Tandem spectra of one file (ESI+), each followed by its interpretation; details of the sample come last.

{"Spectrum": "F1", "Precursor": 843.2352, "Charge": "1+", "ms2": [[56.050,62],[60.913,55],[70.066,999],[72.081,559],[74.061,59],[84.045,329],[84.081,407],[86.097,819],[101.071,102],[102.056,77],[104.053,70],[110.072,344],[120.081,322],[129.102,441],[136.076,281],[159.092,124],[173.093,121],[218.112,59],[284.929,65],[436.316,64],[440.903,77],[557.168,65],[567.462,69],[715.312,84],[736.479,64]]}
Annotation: Small ions: 159.092 C10H11N2+, 136.076 C8H10NO+, 129.102 C6H13N2O+, 120.081 C8H10N+, 110.072 C5H8N3+, 102.056 C4H8NO2+, 101.071 C4H9N2O+, 86.097 C5H12N+, 84.081 C5H10N+, 84.045 C4H6NO+, 74.061 C3H8NO+, 72.081 C4H10N+, 70.066 C4H8N+, 56.050 C3H6N+. Often a marker: 136.076 (tyrosine immonium), 120.081 (phenylalanine immonium), 110.072 (histidine immonium); isomers are possible. RT = 258 s

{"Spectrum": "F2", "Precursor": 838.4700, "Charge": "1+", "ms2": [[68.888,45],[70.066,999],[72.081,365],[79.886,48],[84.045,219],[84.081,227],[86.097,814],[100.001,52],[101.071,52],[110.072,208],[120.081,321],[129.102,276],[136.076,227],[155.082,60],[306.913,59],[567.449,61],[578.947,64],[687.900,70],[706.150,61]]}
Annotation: Small ions: 155.082 C7H11N2O2+, 136.076 C8H10NO+, 129.102 C6H13N2O+, 120.081 C8H10N+, 110.072 C5H8N3+, 101.071 C4H9N2O+, 86.097 C5H12N+, 84.081 C5H10N+, 84.045 C4H6NO+, 72.081 C4H10N+, 70.066 C4H8N+. Often a marker: 136.076 (tyrosine immonium), 120.081 (phenylalanine immonium), 110.072 (histidine immonium); isomers are possible. RT = 250 s

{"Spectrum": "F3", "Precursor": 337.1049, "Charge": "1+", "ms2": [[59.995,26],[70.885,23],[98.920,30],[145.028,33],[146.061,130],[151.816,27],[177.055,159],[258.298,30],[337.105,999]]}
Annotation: Tentative composition C18H18NaO5+. This scan alone may not settle the call. RT = 259 s

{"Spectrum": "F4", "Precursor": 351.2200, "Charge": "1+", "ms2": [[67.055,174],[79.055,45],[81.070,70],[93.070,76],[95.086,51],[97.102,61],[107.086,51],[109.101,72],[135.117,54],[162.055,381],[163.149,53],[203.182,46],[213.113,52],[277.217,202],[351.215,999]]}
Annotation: Small ions: 163.149 C12H19+, 135.117 C10H15+, 109.101 C8H13+, 107.086 C8H11+, 97.102 C7H13+, 95.086 C7H11+, 93.070 C7H9+, 81.070 C6H9+, 67.055 C5H7+. Ranked ion formulas (unconfirmed): C20H32ClN2O+ 0.30. RT = 250 s

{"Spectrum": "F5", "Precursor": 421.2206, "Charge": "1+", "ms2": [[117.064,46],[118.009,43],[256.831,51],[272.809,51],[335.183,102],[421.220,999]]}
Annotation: Tentative composition C21H34NaO7+. This scan alone may not settle the call. RT = 267 s

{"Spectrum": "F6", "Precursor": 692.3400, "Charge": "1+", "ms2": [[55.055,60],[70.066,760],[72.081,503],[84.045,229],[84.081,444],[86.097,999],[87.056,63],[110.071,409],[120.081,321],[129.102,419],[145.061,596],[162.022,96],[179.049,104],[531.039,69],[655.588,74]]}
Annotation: Small ions: 145.061 C5H9N2O3+, 129.102 C6H13N2O+, 120.081 C8H10N+, 110.071 C5H8N3+, 87.056 C3H7N2O+, 86.097 C5H12N+, 84.081 C5H10N+, 84.045 C4H6NO+, 72.081 C4H10N+, 70.066 C4H8N+, 55.055 C4H7+. Often a marker: 120.081 (phenylalanine immonium), 110.071 (histidine immonium), 86.097 (leucine or isoleucine immonium); isomers are possible. RT = 253 s

{"Spectrum": "F7", "Precursor": 369.1953, "Charge": "1+", "ms2": [[59.091,22],[83.086,33,"C6H11+"],[93.070,25,"C7H9+"],[111.940,25],[147.044,35,"C9H7O2+"],[173.049,30,"C5H9N4OS+"],[175.040,51,"C10H7O3+"],[207.065,61],[213.081,56,"C8H13N4OS+"],[217.075,29,"C7H13N4O2S+"],[225.079,30],[229.075,419,"C8H13N4O2S+"],[241.112,118,"C10H17N4OS+"],[247.087,217,"C8H15N4O3S+"],[251.096,30,"C11H15N4OS+"],[269.107,430,"C11H17N4O2S+"],[281.732,27],[287.117,59,"C11H19N4O3S+ loss of C6H10"],[333.173,306],[351.185,425,"C17H27N4O2S+ loss of H2O"],[369.195,999,"precursor"]]}
Annotation: Tentative composition C17H29N4O3S+. This scan alone may not settle the call. RT = 262 s

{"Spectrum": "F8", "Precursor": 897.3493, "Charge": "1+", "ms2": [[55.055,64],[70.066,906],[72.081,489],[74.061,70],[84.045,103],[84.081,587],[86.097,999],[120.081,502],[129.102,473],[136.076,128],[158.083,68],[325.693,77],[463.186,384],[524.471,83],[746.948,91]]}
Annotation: Small ions: 136.076 C8H10NO+, 129.102 C6H13N2O+, 120.081 C8H10N+, 86.097 C5H12N+, 84.081 C5H10N+, 84.045 C4H6NO+, 74.061 C3H8NO+, 72.081 C4H10N+, 70.066 C4H8N+, 55.055 C4H7+. Often a marker: 120.081 (phenylalanine immonium), 86.097 (leucine or isoleucine immonium), 84.081 (lysine or pipecolate immonium); isomers are possible. RT = 263 s

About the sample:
Organism or sample type: Mus musculus
MS platform: Q Exactive
Run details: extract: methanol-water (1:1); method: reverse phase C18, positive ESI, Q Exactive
Study: ABX 3D Mouse Plates 1-16
Repository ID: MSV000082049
